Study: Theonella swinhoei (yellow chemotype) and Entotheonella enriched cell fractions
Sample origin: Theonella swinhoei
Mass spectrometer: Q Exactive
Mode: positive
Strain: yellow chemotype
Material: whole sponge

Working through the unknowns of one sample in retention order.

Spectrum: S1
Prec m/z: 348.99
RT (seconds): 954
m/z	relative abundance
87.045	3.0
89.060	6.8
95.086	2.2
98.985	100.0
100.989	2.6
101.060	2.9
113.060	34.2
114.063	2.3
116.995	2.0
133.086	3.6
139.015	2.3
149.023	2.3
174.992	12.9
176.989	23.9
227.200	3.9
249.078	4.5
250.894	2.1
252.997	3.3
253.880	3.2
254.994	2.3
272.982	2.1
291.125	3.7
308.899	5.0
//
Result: Fragments with one fitting formula: 113.060 C6H9O2+, 89.060 C4H9O2+.

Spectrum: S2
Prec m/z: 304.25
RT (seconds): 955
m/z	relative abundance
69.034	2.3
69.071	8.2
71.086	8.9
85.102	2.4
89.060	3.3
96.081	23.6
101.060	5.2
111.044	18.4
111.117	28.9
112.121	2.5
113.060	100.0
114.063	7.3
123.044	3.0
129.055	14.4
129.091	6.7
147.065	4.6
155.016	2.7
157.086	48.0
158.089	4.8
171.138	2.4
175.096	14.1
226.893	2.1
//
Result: Fragments with one fitting formula: 129.091 C7H13O2+, 111.117 C8H15+, 96.081 C6H10N+, 71.086 C5H11+, 69.071 C5H9+.

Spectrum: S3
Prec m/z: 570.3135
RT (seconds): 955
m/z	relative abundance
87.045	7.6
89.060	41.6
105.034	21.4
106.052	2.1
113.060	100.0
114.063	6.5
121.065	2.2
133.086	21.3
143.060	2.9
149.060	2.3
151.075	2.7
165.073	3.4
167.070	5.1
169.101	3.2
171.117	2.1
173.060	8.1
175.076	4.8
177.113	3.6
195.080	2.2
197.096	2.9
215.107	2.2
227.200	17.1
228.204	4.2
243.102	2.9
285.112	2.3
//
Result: Fragments with one fitting formula: 113.060 C6H9O2+, 89.060 C4H9O2+, 87.045 C4H7O2+.

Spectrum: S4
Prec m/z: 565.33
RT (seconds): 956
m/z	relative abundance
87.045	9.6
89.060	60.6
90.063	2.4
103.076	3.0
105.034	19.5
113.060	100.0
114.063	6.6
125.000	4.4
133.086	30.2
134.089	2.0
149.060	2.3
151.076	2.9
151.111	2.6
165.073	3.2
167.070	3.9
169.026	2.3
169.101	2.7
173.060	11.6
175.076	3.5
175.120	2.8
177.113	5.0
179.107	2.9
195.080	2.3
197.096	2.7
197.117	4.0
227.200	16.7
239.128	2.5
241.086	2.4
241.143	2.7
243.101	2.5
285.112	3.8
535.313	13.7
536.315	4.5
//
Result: Fragments with one fitting formula: 113.060 C6H9O2+, 89.060 C4H9O2+, 87.045 C4H7O2+.

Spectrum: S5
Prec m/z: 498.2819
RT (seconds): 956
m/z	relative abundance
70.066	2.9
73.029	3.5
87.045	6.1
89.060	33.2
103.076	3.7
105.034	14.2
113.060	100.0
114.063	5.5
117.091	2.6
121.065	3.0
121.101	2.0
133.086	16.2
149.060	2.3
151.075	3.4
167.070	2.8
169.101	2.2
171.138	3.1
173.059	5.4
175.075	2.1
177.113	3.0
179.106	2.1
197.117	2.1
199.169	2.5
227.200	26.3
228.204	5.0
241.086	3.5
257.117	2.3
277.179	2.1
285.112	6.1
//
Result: Fragments with one fitting formula: 113.060 C6H9O2+, 89.060 C4H9O2+, 87.045 C4H7O2+.

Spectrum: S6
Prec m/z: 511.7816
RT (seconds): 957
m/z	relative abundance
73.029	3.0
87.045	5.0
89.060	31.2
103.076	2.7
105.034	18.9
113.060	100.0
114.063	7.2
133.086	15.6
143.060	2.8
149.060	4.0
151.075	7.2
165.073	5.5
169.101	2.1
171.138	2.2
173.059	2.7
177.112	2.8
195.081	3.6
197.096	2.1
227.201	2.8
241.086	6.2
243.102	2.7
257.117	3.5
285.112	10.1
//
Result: Fragments with one fitting formula: 113.060 C6H9O2+, 89.060 C4H9O2+, 87.045 C4H7O2+.

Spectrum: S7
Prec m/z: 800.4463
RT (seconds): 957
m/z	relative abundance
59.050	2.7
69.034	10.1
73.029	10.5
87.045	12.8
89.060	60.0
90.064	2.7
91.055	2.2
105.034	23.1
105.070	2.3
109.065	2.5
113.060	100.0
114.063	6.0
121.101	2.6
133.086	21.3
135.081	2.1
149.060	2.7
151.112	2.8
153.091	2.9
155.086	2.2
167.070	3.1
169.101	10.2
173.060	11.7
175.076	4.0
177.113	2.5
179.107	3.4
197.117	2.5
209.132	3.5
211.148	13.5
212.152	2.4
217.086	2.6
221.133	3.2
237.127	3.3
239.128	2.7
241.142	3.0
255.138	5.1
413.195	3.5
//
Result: Fragments with one fitting formula: 113.060 C6H9O2+, 89.060 C4H9O2+, 87.045 C4H7O2+, 73.029 C3H5O2+, 69.034 C4H5O+.

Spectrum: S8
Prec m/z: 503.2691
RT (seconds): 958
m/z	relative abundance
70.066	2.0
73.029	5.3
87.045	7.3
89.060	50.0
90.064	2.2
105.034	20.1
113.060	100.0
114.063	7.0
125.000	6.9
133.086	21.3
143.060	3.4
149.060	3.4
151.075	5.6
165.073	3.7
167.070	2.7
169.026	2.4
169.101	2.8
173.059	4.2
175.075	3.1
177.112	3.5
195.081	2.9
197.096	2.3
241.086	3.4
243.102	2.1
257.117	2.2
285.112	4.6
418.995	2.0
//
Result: Fragments with one fitting formula: 113.060 C6H9O2+, 89.060 C4H9O2+, 87.045 C4H7O2+, 73.029 C3H5O2+.

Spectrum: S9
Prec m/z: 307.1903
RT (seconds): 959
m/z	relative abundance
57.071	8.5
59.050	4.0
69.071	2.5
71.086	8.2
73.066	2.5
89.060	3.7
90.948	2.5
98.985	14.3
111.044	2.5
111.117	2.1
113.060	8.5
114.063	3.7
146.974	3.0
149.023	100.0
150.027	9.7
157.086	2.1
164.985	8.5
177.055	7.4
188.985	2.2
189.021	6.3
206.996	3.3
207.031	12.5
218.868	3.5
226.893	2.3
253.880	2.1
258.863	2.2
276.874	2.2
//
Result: Fragments with one fitting formula: 113.060 C6H9O2+, 71.086 C5H11+.

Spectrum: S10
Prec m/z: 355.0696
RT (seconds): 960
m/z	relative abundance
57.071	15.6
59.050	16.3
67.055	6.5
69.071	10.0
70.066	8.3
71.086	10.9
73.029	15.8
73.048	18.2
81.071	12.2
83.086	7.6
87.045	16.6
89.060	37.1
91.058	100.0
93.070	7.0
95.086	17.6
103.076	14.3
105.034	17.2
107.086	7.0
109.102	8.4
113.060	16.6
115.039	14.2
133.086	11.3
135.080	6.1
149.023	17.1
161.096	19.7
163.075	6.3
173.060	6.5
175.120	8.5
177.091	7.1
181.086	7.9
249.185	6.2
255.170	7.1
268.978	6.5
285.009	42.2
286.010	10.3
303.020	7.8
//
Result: Fragments with one fitting formula: 113.060 C6H9O2+, 95.086 C7H11+, 89.060 C4H9O2+, 87.045 C4H7O2+, 59.050 C3H7O+.

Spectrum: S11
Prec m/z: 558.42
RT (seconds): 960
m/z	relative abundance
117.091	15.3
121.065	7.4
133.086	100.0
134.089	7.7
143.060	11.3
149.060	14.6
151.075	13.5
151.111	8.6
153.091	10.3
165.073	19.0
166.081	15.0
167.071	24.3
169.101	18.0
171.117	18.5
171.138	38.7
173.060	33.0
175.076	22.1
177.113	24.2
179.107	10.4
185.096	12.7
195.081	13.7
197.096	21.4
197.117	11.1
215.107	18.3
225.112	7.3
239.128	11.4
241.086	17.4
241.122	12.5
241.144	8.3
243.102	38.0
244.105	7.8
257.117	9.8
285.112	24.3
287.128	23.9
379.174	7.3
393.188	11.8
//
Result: Fragments with one fitting formula: 121.065 C8H9O+, 117.091 C6H13O2+.

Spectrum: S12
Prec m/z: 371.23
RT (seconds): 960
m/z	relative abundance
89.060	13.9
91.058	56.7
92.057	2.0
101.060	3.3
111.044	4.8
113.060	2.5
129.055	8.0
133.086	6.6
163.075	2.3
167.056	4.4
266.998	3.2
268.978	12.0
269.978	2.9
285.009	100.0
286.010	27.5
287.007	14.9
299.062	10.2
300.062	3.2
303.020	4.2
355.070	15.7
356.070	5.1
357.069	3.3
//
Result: Reads as siloxane background ion. (p = 0.95)

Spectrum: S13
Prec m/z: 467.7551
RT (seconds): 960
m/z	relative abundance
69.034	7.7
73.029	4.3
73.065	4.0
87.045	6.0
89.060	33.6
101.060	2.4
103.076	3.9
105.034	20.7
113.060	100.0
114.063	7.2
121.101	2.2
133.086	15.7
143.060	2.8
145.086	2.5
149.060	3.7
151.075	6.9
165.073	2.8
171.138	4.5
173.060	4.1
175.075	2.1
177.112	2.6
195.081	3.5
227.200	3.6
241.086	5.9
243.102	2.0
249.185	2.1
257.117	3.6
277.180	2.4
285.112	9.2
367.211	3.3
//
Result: Fragments with one fitting formula: 113.060 C6H9O2+, 89.060 C4H9O2+, 87.045 C4H7O2+, 69.034 C4H5O+.

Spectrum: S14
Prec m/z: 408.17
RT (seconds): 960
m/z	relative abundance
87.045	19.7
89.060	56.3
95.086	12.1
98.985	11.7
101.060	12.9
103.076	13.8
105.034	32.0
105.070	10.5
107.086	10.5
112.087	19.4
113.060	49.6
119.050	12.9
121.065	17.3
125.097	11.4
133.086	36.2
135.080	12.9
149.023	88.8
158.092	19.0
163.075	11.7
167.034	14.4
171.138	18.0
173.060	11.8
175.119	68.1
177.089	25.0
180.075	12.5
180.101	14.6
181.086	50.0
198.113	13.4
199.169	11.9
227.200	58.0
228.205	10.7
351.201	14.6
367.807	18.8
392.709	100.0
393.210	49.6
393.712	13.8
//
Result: Fragments with one fitting formula: 121.065 C8H9O+, 113.060 C6H9O2+, 112.087 C5H10N3+, 89.060 C4H9O2+, 87.045 C4H7O2+.

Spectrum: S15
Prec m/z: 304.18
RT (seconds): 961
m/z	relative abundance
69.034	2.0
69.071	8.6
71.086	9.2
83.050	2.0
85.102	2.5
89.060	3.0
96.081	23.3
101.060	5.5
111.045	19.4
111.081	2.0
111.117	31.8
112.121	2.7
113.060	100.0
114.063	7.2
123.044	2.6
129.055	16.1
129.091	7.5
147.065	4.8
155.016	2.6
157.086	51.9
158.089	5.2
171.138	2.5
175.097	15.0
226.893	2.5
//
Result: Fragments with one fitting formula: 113.060 C6H9O2+, 111.117 C8H15+, 111.045 C6H7O2+, 96.081 C6H10N+, 71.086 C5H11+.
